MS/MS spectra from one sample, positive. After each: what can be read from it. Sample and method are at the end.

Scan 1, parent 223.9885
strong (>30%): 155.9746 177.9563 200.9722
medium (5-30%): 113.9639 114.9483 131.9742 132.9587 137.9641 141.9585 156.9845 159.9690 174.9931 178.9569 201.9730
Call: Likely inorganic or metal-containing ion. Observed at 11.2 min.

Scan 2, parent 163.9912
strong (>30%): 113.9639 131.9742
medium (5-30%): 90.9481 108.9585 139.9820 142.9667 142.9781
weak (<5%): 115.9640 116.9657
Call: Likely inorganic or metal-containing ion. Observed at 11.2 min.

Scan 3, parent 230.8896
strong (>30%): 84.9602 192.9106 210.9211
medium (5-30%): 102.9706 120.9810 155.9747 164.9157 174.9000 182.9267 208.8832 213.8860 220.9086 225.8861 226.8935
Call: Likely inorganic or metal-containing ion. Observed at 11.2 min.

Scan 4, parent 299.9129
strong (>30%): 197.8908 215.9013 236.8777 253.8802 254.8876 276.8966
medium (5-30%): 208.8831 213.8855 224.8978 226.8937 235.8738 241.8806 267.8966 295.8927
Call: Likely inorganic or metal-containing ion. Observed at 11.2 min.

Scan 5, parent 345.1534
strong (>30%): 345.1519 [C14H26NaO8+ (precursor)]
medium (5-30%): 155.0703 173.0826 [C8H13O4+]
weak (<5%): 108.9822 111.0450 [C6H7O2+] 164.1897 172.2044 173.0679 208.8860 217.1095 253.8845 254.8920 308.8099 336.8068
Call: Tentatively bis[2-(2-hydroxyethoxy)ethyl] hexanedioate, O=C(CCCCC(=O)OCCOCCO)OCCOCCO (C14H26O8, [M+Na]+). Class: Fatty Acyls. This ion alone may not settle the call. Observed at 11.2 min.

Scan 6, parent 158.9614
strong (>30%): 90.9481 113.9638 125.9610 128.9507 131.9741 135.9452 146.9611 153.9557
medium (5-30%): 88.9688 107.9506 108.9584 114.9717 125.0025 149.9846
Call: Likely inorganic or metal-containing ion. Observed at 11.2 min.

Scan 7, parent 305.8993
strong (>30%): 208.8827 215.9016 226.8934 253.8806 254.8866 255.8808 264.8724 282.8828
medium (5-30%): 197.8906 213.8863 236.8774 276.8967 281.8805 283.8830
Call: Likely inorganic or metal-containing ion. Observed at 11.3 min.

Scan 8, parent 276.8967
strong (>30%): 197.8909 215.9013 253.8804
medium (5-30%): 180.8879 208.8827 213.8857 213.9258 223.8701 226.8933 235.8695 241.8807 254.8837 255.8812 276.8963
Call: Likely inorganic or metal-containing ion. Observed at 11.3 min.

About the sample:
Organism or sample type: Homo sapiens
Acquired on: Q Exactive
Preparation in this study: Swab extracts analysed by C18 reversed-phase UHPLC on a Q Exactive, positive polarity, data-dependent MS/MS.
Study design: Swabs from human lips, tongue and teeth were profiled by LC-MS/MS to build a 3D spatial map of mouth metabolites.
Method: C18 RP-UHPLC, Q Exactive, positive mode
Material: mouth swab
Dataset: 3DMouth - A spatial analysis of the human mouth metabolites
